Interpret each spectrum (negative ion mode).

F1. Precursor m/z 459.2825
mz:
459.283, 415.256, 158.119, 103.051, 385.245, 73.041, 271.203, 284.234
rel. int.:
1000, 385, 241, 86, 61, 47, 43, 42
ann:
C21H39N4O7- (precursor), C19H35N4O6- (loss of C2H4O), C8H16NO2-, C3H7N2O2-, C18H33N4O5- (loss of C3H6O2), C2H5N2O-, C14H27N2O3-, C15H30N3O2-
Ion formula probably C21H39N4O7-.

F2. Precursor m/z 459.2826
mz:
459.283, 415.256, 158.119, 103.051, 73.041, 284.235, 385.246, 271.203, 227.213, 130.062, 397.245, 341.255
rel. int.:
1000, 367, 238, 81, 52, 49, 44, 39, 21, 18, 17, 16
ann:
C21H39N4O7- (precursor), C19H35N4O6- (loss of C2H4O), C8H16NO2-, C3H7N2O2-, C2H5N2O-, C15H30N3O2-, C18H33N4O5- (loss of C3H6O2), C14H27N2O3-, C13H27N2O-, C4H8N3O2-, -, -
Ion formula probably C21H39N4O7-.

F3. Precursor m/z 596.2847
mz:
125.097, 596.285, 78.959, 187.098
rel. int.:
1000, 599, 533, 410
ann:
C8H13O-, C26H47NO12P- (precursor), O3P-, C9H15O4-
Tentatively the lipid PC 18:2;O4 (C26H48NO12P, [M-H]-).

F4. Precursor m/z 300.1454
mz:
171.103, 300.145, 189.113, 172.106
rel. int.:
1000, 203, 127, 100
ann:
C9H15O3-, C14H22NO6- (precursor), C9H17O4-, -
Ion formula probably C14H22NO6-.

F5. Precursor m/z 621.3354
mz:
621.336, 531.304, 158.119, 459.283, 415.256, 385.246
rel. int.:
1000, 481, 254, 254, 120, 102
Precursor loses C6H10O5 to 459.283. Small ions: 158.119 C8H16NO2-. Tentative formulas, best first: C27H49N4O12-, score 0.23.

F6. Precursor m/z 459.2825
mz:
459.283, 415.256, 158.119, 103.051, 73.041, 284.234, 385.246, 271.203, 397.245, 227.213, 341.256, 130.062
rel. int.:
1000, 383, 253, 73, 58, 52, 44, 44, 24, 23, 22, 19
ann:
C21H39N4O7- (precursor), C19H35N4O6- (loss of C2H4O), C8H16NO2-, C3H7N2O2-, C2H5N2O-, C15H30N3O2-, C18H33N4O5- (loss of C3H6O2), C14H27N2O3-, C19H33N4O5- (loss of C2H6O2), C13H27N2O-, C17H33N4O3-, C4H8N3O2-
Ion formula probably C21H39N4O7-.

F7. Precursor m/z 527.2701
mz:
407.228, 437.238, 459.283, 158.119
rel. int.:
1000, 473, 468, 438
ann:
-, C19H34N4NaO6- (loss of C3H6O3), C21H39N4O7- (loss of CHNaO2), C8H16NO2-
Ion formula probably C22H40N4NaO9-. This ion alone may not settle the call.

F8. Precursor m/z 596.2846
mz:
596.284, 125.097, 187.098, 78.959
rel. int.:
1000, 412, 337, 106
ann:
C26H47NO12P- (precursor), C8H13O-, C9H15O4-, O3P-
Tentatively the lipid PC 18:2;O4 (C26H48NO12P, [M-H]-).

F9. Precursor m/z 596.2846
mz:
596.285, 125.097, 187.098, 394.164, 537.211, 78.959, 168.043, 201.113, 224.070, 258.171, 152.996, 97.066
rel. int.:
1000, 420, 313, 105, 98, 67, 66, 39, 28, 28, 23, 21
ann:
C26H47NO12P- (precursor), C8H13O-, C9H15O4-, C16H29NO8P-, C23H38O12P- (loss of C3H9N), O3P-, C4H11NO4P-, C10H17O4-, C7H15NO5P-, C13H24NO4-, C3H6O5P-, C6H9O-
Tentatively the lipid PC 18:2;O4 (C26H48NO12P, [M-H]-).

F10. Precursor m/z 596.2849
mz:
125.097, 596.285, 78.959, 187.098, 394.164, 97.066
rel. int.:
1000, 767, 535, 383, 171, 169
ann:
C8H13O-, C26H47NO12P- (precursor), O3P-, C9H15O4-, C16H29NO8P-, C6H9O-
Tentatively the lipid PC 18:2;O4 (C26H48NO12P, [M-H]-).

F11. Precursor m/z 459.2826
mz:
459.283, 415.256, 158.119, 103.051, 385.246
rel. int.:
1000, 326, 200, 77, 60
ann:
C21H39N4O7- (precursor), C19H35N4O6- (loss of C2H4O), C8H16NO2-, C3H7N2O2-, C18H33N4O5- (loss of C3H6O2)
Ion formula probably C21H39N4O7-.

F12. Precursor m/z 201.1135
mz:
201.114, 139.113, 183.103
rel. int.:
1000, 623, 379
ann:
C10H17O4- (precursor), C9H15O- (loss of CH2O3), C10H15O3- (loss of H2O)
[M-H]- of C10H18O4, probably Sebacic acid, O=C(O)CCCCCCCCC(=O)O. Likely class: Fatty Acyls. This scan alone may not settle the call.
Chance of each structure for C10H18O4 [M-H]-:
- 0.76 Sebacic acid, O=C(O)CCCCCCCCC(=O)O
- 0.24 none of these

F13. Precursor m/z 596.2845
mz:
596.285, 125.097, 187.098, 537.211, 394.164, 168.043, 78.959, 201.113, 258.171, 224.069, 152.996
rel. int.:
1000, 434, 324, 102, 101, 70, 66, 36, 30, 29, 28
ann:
C26H47NO12P- (precursor), C8H13O-, C9H15O4-, C23H38O12P- (loss of C3H9N), C16H29NO8P-, C4H11NO4P-, O3P-, C10H17O4-, C13H24NO4-, C7H15NO5P-, C3H6O5P-
Tentatively the lipid PC 18:2;O4 (C26H48NO12P, [M-H]-).

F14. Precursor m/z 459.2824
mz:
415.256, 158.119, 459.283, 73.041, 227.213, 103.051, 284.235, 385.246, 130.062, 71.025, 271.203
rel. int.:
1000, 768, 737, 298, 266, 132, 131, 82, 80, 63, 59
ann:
C19H35N4O6- (loss of C2H4O), C8H16NO2-, C21H39N4O7- (precursor), C2H5N2O-, C13H27N2O-, C3H7N2O2-, C15H30N3O2-, C18H33N4O5- (loss of C3H6O2), C4H8N3O2-, C2H3N2O-, C14H27N2O3-
C21H39N4O7-; most likely C21H40N4O7 as [M-H]-. No structure assigned.

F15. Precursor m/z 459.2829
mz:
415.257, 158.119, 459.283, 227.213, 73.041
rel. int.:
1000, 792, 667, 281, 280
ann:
C19H35N4O6- (loss of C2H4O), C8H16NO2-, C21H39N4O7- (precursor), C13H27N2O-, C2H5N2O-
C21H39N4O7-; most likely C21H40N4O7 as [M-H]-. No structure assigned. This scan alone may not settle the call.

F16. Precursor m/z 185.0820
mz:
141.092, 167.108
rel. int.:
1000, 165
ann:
C8H13O2- (loss of CO2), -
C9H13O4-; most likely C9H14O4 as [M-H]-. No structure assigned. This scan alone may not settle the call.
